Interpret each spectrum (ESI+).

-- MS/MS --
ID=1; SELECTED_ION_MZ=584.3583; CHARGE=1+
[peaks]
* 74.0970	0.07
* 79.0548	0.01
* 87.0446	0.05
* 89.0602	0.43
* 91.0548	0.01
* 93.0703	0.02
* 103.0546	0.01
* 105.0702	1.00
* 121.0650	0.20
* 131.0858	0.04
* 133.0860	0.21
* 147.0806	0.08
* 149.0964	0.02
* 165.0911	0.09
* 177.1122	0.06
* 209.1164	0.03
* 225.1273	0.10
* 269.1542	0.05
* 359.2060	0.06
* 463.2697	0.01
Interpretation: Small ions: 133.0860 C6H13O3+, 121.0650 C8H9O+, 105.0702 C8H9+, 89.0602 C4H9O2+, 87.0446 C4H7O2+, 74.0970 C4H12N+. tR 10.1 min.

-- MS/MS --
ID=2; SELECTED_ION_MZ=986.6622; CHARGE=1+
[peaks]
* 71.0862	0.29 [C5H11+]
* 73.0290	0.02
* 73.0655	0.05 [C4H9O+]
* 85.1018	0.19 [C6H13+]
* 87.0446	0.33 [C4H7O2+]
* 89.0602	1.00 [C4H9O2+]
* 91.0550	0.03
* 107.0494	0.02
* 107.0708	0.02
* 107.0861	0.02
* 117.0912	0.04
* 119.0494	0.02
* 121.0653	0.13 [C8H9O+]
* 130.0861	0.02
* 131.0705	0.07 [C6H11O3+]
* 133.0862	0.46 [C6H13O3+]
* 135.0806	0.06 [C9H11O+]
* 147.0807	0.09 [C10H11O+]
* 149.0962	0.07 [C10H13O+]
* 163.1121	0.05 [C11H15O+]
* 165.0911	0.04
* 175.0962	0.02
* 177.1124	0.09 [C8H17O4+]
* 177.1278	0.02
* 191.1065	0.02
* 247.2059	0.19 [C17H27O+]
* 291.2321	0.18 [C19H31O2+]
* 303.3201	0.05
Interpretation: [M+NH4]+ of C49H92O18; a weak lead is CCCCCCCCCc1ccc(OCCOCCOCCOCCOCCOCCOCCOCCOCCOCCOCCOCCOCCOCCOCCOCCOCCO)cc1 or something close to it. Class: Phenol ethers. tR 10.1 min.
Candidates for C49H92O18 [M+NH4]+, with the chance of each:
- CCCCCCCCCc1ccc(OCCOCCOCCOCCOCCOCCOCCOCCOCCOCCOCCOCCOCCOCCOCCOCCOCCO)cc1 0.37
- CCCCCCC(C)(C)c1ccc(OCCOCCOCCOCCOCCOCCOCCOCCOCCOCCOCCOCCOCCOCCOCCOCCOCCO)cc1 0.08
- CCCCCC(C)(CC)c1ccc(OCCOCCOCCOCCOCCOCCOCCOCCOCCOCCOCCOCCOCCOCCOCCOCCOCCO)cc1 0.07
- something else 0.48

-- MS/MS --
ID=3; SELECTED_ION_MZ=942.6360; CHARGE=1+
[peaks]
* 71.0862	0.32 [C5H11+]
* 73.0289	0.02
* 73.0654	0.04 [C4H9O+]
* 85.1017	0.19 [C6H13+]
* 87.0446	0.31 [C4H7O2+]
* 89.0602	1.00 [C4H9O2+]
* 91.0548	0.05 [C7H7+]
* 93.0707	0.03
* 105.0703	0.02
* 107.0493	0.02
* 107.0861	0.02
* 117.0910	0.03
* 119.0856	0.02
* 121.0650	0.13 [C8H9O+]
* 130.0863	0.03
* 131.0703	0.06 [C6H11O3+]
* 133.0861	0.42 [C6H13O3+]
* 135.0806	0.05 [C9H11O+]
* 147.0805	0.10 [C10H11O+]
* 149.0963	0.06 [C10H13O+]
* 163.1120	0.04 [C11H15O+]
* 165.0912	0.04 [C10H13O2+]
* 175.0968	0.03
* 177.1122	0.08 [C8H17O4+]
* 191.1076	0.02
* 247.2056	0.19 [C17H27O+]
* 273.2225	0.02
* 291.2320	0.16 [C19H31O2+]
Interpretation: [M+NH4]+ of C47H88O17; a weak lead is CCCCCCCCCc1ccc(OCCOCCOCCOCCOCCOCCOCCOCCOCCOCCOCCOCCOCCOCCOCCOCCO)cc1 or something close to it. tR 10.1 min.
Candidates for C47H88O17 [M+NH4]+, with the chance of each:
- CCCCCCCCCc1ccc(OCCOCCOCCOCCOCCOCCOCCOCCOCCOCCOCCOCCOCCOCCOCCOCCO)cc1 0.37
- CCCCCCC(C)(C)c1ccc(OCCOCCOCCOCCOCCOCCOCCOCCOCCOCCOCCOCCOCCOCCOCCOCCO)cc1 0.07
- CCCCCC(C)(CC)c1ccc(OCCOCCOCCOCCOCCOCCOCCOCCOCCOCCOCCOCCOCCOCCOCCOCCO)cc1 0.06
- CCCC(C)(CC(C)C)c1ccc(OCCOCCOCCOCCOCCOCCOCCOCCOCCOCCOCCOCCOCCOCCOCCOCCO)cc1 0.06
- something else 0.44

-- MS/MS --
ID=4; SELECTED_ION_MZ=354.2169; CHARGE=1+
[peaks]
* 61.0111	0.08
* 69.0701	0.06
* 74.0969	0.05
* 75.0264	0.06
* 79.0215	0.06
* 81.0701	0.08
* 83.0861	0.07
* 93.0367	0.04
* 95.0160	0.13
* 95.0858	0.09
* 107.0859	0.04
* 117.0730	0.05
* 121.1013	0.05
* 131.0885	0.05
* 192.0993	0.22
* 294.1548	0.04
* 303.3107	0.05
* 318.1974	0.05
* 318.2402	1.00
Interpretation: Losses from the precursor: HCl to 318.2402. Small ions: 121.1013 C9H13+, 95.0858 C7H11+, 83.0861 C6H11+, 81.0701 C6H9+, 74.0969 C4H12N+, 69.0701 C5H9+. tR 10.2 min.

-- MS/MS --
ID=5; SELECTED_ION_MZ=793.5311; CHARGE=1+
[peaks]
* 57.0706	0.15 [C4H9+ from *CCCC]
* 69.0705	0.03
* 71.0861	0.38 [C5H11+ from *CCCCC]
* 73.0654	0.03
* 74.0971	0.02
* 85.1017	0.22 [C6H13+ from *CCCCCC]
* 87.0445	0.28 [C4H7O2+]
* 89.0602	1.00 [C4H9O2+ from *CCOCCO]
* 91.0549	0.03
* 105.0701	0.03
* 107.0500	0.02
* 107.0702	0.02
* 119.0859	0.03
* 121.0649	0.13 [C8H9O+]
* 130.0865	0.03
* 131.0705	0.06 [C6H11O3+]
* 133.0860	0.35 [C6H13O3+ from *CCOCCOCCO]
* 135.0805	0.05 [C9H11O+]
* 147.0807	0.11 [C10H11O+]
* 149.0963	0.06 [C10H13O+]
* 163.1120	0.04 [C11H15O+]
* 165.0915	0.03
* 177.1121	0.06 [C8H17O4+ from *CCOCCOCCOCCO]
* 177.1280	0.02
* 193.1228	0.02
* 247.2062	0.15 [C17H27O+ from *CCOc1ccc(CCCCCCCCC)cc1]
* 291.2319	0.14 [C19H31O2+ from *CCOCCOc1ccc(CCCCCCCCC)cc1]
* 639.3022	0.02
Interpretation: [M+H]+ of C41H76O14, probably CCCCCCCCCc1ccc(OCCOCCOCCOCCOCCOCCOCCOCCOCCOCCOCCOCCOCCO)cc1. tR 10.2 min.
Candidates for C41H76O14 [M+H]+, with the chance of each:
- CCCCCCCCCc1ccc(OCCOCCOCCOCCOCCOCCOCCOCCOCCOCCOCCOCCOCCO)cc1 0.73
- something else 0.27

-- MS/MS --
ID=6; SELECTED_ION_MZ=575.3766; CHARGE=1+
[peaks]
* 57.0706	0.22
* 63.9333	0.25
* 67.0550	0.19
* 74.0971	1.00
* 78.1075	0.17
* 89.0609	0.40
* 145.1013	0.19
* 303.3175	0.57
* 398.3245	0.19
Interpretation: Ion formula C28H56NaO10+; adduct and structure open. Another ion of the same compound would help confirm this. tR 10.2 min.

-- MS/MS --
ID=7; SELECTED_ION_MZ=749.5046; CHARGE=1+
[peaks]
* 57.0706	0.20 [C4H9+]
* 71.0862	0.38 [C5H11+]
* 73.0653	0.03
* 74.0970	0.04
* 85.1017	0.25 [C6H13+]
* 87.0446	0.30 [C4H7O2+]
* 89.0602	1.00 [C4H9O2+]
* 91.0545	0.04
* 93.0703	0.04
* 95.0497	0.03
* 105.0704	0.18 [C8H9+]
* 107.0701	0.03
* 117.0909	0.03
* 119.0866	0.02
* 121.0648	0.13 [C8H9O+]
* 131.0702	0.03
* 133.0860	0.39 [C6H13O3+]
* 135.0805	0.07 [C9H11O+]
* 147.0806	0.08 [C10H11O+]
* 149.0963	0.09 [C10H13O+]
* 163.1116	0.04 [C11H15O+]
* 165.0905	0.04 [C10H13O2+]
* 177.1117	0.06 [C8H17O4+]
* 193.1224	0.03
* 247.2061	0.17 [C17H27O+]
* 291.2317	0.11 [C19H31O2+]
* 303.3237	0.07
Interpretation: [M+H]+ of C39H72O13; best candidate, uncertain: CCCCCCCCCc1ccc(OCCOCCOCCOCCOCCOCCOCCOCCOCCOCCOCCOCCO)cc1. tR 10.2 min.
Candidates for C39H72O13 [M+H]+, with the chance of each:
- CCCCCCCCCc1ccc(OCCOCCOCCOCCOCCOCCOCCOCCOCCOCCOCCOCCO)cc1 0.63
- something else 0.37

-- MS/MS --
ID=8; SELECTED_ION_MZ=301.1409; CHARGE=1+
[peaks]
* 81.0705	0.04 [C6H9+]
* 93.0704	0.04 [C7H9+]
* 95.0859	0.04 [C7H11+]
* 105.0703	0.03 [C8H9+]
* 107.0861	0.04 [C8H11+]
* 109.1019	0.04 [C8H13+]
* 119.0859	0.04 [C9H11+]
* 121.1014	0.04 [C9H13+]
* 131.0857	0.04 [C10H11+]
* 133.1017	0.04 [C10H13+]
* 145.1015	0.04 [C11H13+]
* 157.1015	0.05 [C12H13+]
* 159.1170	0.05 [C12H15+]
* 171.1170	0.04 [C13H15+]
* 173.1335	0.03 [C13H17+]
* 175.1484	0.04 [C13H19+]
* 183.1171	0.04 [C14H15+]
* 185.1323	0.03 [C14H17+]
* 199.1124	0.04 [C14H15O+]
* 199.1480	0.08 [C15H19+]
* 213.1274	0.04 [C15H17O+ (CH5NaO3 lost)]
* 227.1435	0.04 [C16H19O+ (H3NaO3 lost)]
* 240.2326	0.18
* 241.1581	0.05
* 245.0791	0.07 [C12H14NaO4+ (C4H8 lost)]
* 255.1741	0.04
* 269.1536	0.18
* 301.1414	1.00 [C16H22NaO4+ (precursor)]
Interpretation: Ion C16H22NaO4+, likely [M+Na]+ of C16H22O4; structure open. tR 10.2 min.

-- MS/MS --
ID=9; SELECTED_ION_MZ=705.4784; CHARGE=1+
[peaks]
* 57.0706	0.20 [C4H9+]
* 69.0705	0.02
* 71.0861	0.43 [C5H11+]
* 73.0656	0.02
* 74.0969	0.03
* 85.1017	0.26 [C6H13+]
* 87.0446	0.24 [C4H7O2+]
* 89.0602	1.00 [C4H9O2+]
* 91.0547	0.04
* 93.0703	0.04 [C7H9+]
* 107.0498	0.02
* 119.0858	0.02
* 121.0651	0.17 [C8H9O+]
* 130.0865	0.03
* 131.0705	0.05 [C6H11O3+]
* 133.0860	0.44 [C6H13O3+]
* 135.0806	0.05 [C9H11O+]
* 147.0804	0.10 [C10H11O+]
* 149.0960	0.07 [C10H13O+]
* 163.1117	0.04 [C11H15O+]
* 165.0900	0.05
* 167.1067	0.02
* 177.1121	0.05 [C8H17O4+]
* 177.1277	0.02
* 191.1062	0.02
* 247.2053	0.20 [C17H27O+]
* 273.2195	0.02
* 291.2325	0.15 [C19H31O2+]
Interpretation: [M+H]+ of C37H68O12; a weak lead is CCCCCCCCCc1ccc(OCCOCCOCCOCCOCCOCCOCCOCCOCCOCCOCCO)cc1 or something close to it. Class: Phenol ethers. tR 10.2 min.
Candidates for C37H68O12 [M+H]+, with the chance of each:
- CCCCCCCCCc1ccc(OCCOCCOCCOCCOCCOCCOCCOCCOCCOCCOCCO)cc1 0.30
- something else 0.70

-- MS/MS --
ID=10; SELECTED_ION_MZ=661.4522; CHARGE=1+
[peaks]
* 57.0705	0.21 [C4H9+]
* 71.0861	0.43 [C5H11+]
* 73.0652	0.05 [C4H9O+]
* 74.0971	0.05
* 85.1017	0.22 [C6H13+]
* 87.0445	0.19 [C4H7O2+]
* 89.0602	1.00 [C4H9O2+]
* 91.0546	0.04 [C7H7+]
* 93.0704	0.03
* 95.0861	0.02
* 107.0490	0.02
* 107.0852	0.02
* 119.0489	0.02
* 119.0862	0.02
* 121.0650	0.17 [C8H9O+]
* 130.0870	0.02
* 131.0700	0.03
* 133.0862	0.36 [C6H13O3+]
* 135.0806	0.05 [C9H11O+]
* 147.0803	0.08 [C10H11O+]
* 149.0962	0.06 [C10H13O+]
* 163.1117	0.05 [C11H15O+]
* 165.0916	0.08 [C10H13O2+]
* 177.1117	0.04 [C8H17O4+]
* 193.1212	0.02
* 247.2057	0.17 [C17H27O+]
* 291.2317	0.14 [C19H31O2+]
* 655.8842	0.02
Interpretation: [M+H]+ of C35H64O11; a weak lead is CCCCCCCCCc1ccc(OCCOCCOCCOCCOCCOCCOCCOCCOCCOCCO)cc1 or something close to it. Class: Phenol ethers. tR 10.3 min.
Candidates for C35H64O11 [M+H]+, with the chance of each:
- CCCCCCCCCc1ccc(OCCOCCOCCOCCOCCOCCOCCOCCOCCOCCO)cc1 0.33
- CC(C)CC(C)CC(C)c1ccc(OCCOCCOCCOCCOCCOCCOCCOCCOCCOCCO)cc1 0.08
- CC(C)C(C)CC(C)(C)c1ccc(OCCOCCOCCOCCOCCOCCOCCOCCOCCOCCO)cc1 0.06
- CCCCCCC(C)(C)c1ccc(OCCOCCOCCOCCOCCOCCOCCOCCOCCOCCO)cc1 0.04
- CCCCCCCCCc1ccccc1OCCOCCOCCOCCOCCOCCOCCOCCOCCOCCO 0.03
- something else 0.46

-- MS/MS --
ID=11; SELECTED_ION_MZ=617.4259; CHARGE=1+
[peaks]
* 57.0706	0.26 [C4H9+ from *CCCC]
* 71.0861	0.45 [C5H11+ from *CCCCC]
* 73.0656	0.05 [C4H9O+]
* 74.0971	0.25
* 85.1018	0.21 [C6H13+ from *CCCCCC]
* 86.9602	0.05
* 87.0447	0.14 [C4H7O2+]
* 89.0602	1.00 [C4H9O2+ from *CCOCCO]
* 93.0702	0.05 [C7H9+]
* 105.0703	0.04 [C8H9+]
* 119.0857	0.04 [C9H11+]
* 121.0648	0.27 [C8H9O+]
* 133.0863	0.36 [C6H13O3+ from *CCOCCOCCO]
* 135.0807	0.08 [C9H11O+]
* 147.0804	0.16 [C10H11O+]
* 149.0961	0.09 [C10H13O+]
* 163.1124	0.07 [C11H15O+]
* 165.0901	0.08
* 193.1217	0.04
* 247.2058	0.17 [C17H27O+ from *CCOc1ccc(CCCCCCCCC)cc1]
* 291.2313	0.14
* 303.3170	0.08
* 303.3524	0.04
* 457.1979	0.04
Interpretation: [M+H]+ of C33H60O10, probably Nonoxynol-9, CCCCCCCCCc1ccc(OCCOCCOCCOCCOCCOCCOCCOCCOCCO)cc1. Class: Phenol ethers. tR 10.3 min.
Candidates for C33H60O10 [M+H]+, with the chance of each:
- Nonoxynol-9, CCCCCCCCCc1ccc(OCCOCCOCCOCCOCCOCCOCCOCCOCCO)cc1 0.73
- CCC(C)CC(C)(CC)c1ccc(OCCOCCOCCOCCOCCOCCOCCOCCOCCO)cc1 0.04
- something else 0.23

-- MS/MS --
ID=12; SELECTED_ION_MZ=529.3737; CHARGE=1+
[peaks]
* 57.0706	0.25 [C4H9+]
* 71.0862	0.41 [C5H11+]
* 74.0970	0.21
* 85.1017	0.18 [C6H13+]
* 87.0444	0.09 [C4H7O2+]
* 89.0602	1.00
* 93.0705	0.07 [C7H9+]
* 95.0496	0.04 [C6H7O+]
* 105.0701	0.16 [C8H9+]
* 107.0696	0.03
* 107.0855	0.05 [C8H11+]
* 119.0489	0.04
* 119.0856	0.06 [C9H11+]
* 121.0650	0.32 [C8H9O+]
* 133.0860	0.32
* 135.0804	0.08 [C9H11O+]
* 147.0800	0.13 [C10H11O+]
* 149.0959	0.10 [C10H13O+]
* 163.1116	0.05 [C11H15O+]
* 165.0909	0.12 [C10H13O2+]
* 177.1116	0.05
* 177.1276	0.05 [C12H17O+]
* 243.1573	0.03
* 247.2056	0.17 [C17H27O+]
* 291.2310	0.14
* 303.3229	0.08
Interpretation: [M+H]+ of C29H52O8; a weak lead is CCCCCCCCCc1ccc(OCCOCCOCCOCCOCCOCCOCCO)cc1 or something close to it. tR 10.3 min.
Candidates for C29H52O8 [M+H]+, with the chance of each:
- CCCCCCCCCc1ccc(OCCOCCOCCOCCOCCOCCOCCO)cc1 0.43
- CCCCCCC(C)(C)c1ccc(OCCOCCOCCOCCOCCOCCOCCO)cc1 0.05
- CCCCCCCCCc1ccccc1OCCOCCOCCOCCOCCOCCOCCO 0.03
- something else 0.49

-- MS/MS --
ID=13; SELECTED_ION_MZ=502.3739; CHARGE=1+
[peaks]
* 57.0706	0.22 [C4H9+]
* 69.0706	0.01
* 71.0861	0.49 [C5H11+]
* 73.0654	0.02
* 74.0970	0.07
* 85.1017	0.28 [C6H13+]
* 87.0446	0.07 [C4H7O2+]
* 89.0602	1.00
* 91.0547	0.03
* 93.0703	0.06 [C7H9+]
* 119.0495	0.02
* 119.0857	0.02
* 121.0650	0.49 [C8H9O+]
* 130.0868	0.02
* 133.0860	0.45
* 135.0805	0.04
* 147.0804	0.10 [C10H11O+]
* 149.0960	0.04 [C10H13O+]
* 163.1115	0.04
* 165.0910	0.28 [C10H13O2+]
* 177.1122	0.09
* 209.1173	0.09 [C12H17O3+]
* 217.2440	0.03
* 247.2057	0.21 [C17H27O+]
* 271.1545	0.02
* 291.2319	0.20
* 315.1813	0.02
* 359.2059	0.09
Interpretation: [M+NH4]+ of C27H48O7; a weak lead is CCCCCCCCCc1ccc(OCCOCCOCCOCCOCCOCCO)cc1 or something close to it. Class: Benzene and substituted derivatives. tR 10.3 min.
Candidates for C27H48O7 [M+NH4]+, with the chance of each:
- CCCCCCC(C)(C)c1ccc(OCCOCCOCCOCCOCCOCCO)cc1 0.21
- CCCCCCCCCc1ccc(OCCOCCOCCOCCOCCOCCO)cc1 0.14
- something else 0.65

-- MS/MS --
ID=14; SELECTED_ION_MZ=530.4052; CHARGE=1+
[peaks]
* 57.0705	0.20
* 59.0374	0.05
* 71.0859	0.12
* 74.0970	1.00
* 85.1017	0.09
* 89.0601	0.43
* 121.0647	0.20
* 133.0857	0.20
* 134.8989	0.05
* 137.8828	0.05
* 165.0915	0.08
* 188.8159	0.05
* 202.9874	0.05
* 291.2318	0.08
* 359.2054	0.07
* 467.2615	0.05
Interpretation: Candidate ion formulas, none certain: C29H56NO7+ (score 0.73, explains 57%). Under C29H56NO7+: fragments: 291.2318 C19H31O2+, 165.0915 C10H13O2+, 121.0647 C8H9O+, 85.1017 C6H13+, 74.0970 C4H12N+, 71.0859 C5H11+, 57.0705 C4H9+. tR 10.3 min.

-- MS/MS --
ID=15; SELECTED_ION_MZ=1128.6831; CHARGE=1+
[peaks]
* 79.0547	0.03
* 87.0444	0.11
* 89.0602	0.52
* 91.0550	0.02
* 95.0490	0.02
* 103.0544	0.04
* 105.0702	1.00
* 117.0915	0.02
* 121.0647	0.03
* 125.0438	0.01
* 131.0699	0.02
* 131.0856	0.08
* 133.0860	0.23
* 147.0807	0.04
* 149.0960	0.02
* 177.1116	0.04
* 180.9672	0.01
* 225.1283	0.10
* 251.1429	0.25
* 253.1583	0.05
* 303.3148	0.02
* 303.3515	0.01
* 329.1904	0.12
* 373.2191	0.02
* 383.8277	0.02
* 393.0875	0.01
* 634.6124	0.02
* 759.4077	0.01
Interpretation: Small ions: 133.0860 C6H13O3+, 131.0856 C10H11+, 105.0702 C8H9+, 89.0602 C4H9O2+, 87.0444 C4H7O2+. tR 10.4 min.

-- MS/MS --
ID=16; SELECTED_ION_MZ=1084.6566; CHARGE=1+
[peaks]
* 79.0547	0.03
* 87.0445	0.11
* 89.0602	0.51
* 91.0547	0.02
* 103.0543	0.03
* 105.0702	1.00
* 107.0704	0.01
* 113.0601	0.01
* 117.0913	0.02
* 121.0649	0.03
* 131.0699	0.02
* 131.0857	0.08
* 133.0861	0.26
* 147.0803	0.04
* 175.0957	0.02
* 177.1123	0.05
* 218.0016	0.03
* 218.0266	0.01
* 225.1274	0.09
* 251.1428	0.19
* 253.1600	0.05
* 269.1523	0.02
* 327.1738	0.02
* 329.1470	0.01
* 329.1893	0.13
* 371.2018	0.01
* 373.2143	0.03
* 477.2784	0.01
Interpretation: Small ions: 133.0861 C6H13O3+, 131.0857 C10H11+, 105.0702 C8H9+, 89.0602 C4H9O2+, 87.0445 C4H7O2+. tR 10.4 min.

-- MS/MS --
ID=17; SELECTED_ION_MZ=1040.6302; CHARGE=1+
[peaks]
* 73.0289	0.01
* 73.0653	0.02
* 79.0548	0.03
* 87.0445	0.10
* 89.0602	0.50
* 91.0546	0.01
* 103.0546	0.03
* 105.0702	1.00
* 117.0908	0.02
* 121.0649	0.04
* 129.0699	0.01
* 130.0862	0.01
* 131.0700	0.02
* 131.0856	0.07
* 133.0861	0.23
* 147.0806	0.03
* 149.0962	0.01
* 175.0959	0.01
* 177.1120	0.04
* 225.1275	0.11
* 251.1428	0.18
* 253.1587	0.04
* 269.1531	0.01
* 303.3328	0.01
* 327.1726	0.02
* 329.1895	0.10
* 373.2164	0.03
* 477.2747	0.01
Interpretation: Small ions: 133.0861 C6H13O3+, 131.0856 C10H11+, 105.0702 C8H9+, 89.0602 C4H9O2+, 87.0445 C4H7O2+. tR 10.4 min.

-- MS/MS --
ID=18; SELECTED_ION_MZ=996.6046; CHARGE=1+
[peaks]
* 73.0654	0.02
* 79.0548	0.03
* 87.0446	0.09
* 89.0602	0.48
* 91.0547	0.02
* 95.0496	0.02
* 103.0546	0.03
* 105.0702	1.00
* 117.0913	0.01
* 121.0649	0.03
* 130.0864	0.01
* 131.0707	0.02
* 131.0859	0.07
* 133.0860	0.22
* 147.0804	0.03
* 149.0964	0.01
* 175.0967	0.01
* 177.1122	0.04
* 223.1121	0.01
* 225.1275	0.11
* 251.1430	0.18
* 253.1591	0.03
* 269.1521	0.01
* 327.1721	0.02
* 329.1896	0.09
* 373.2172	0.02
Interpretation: Small ions: 133.0860 C6H13O3+, 131.0859 C10H11+, 105.0702 C8H9+, 89.0602 C4H9O2+, 87.0446 C4H7O2+. tR 10.4 min.

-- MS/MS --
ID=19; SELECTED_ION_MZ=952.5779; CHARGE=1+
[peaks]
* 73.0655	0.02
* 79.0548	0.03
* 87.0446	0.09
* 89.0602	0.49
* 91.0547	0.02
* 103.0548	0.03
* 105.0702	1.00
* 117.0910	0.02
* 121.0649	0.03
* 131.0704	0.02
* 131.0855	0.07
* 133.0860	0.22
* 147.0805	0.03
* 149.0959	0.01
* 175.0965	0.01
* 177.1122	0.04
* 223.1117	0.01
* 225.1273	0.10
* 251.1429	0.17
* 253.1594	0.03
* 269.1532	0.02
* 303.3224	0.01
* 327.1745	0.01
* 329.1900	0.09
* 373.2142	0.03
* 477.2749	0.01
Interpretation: Small ions: 133.0860 C6H13O3+, 131.0855 C10H11+, 105.0702 C8H9+, 89.0602 C4H9O2+, 87.0446 C4H7O2+. tR 10.4 min.

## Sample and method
Source given for the study: environmental samples
MS platform: Q Exactive HF
Preparation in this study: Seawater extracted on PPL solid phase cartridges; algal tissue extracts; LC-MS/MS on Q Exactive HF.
Extract: PPL solid phase extraction
Setting: kelp forest site 2
Water position: Benthos
Material: seawater dissolved organic matter
Dataset: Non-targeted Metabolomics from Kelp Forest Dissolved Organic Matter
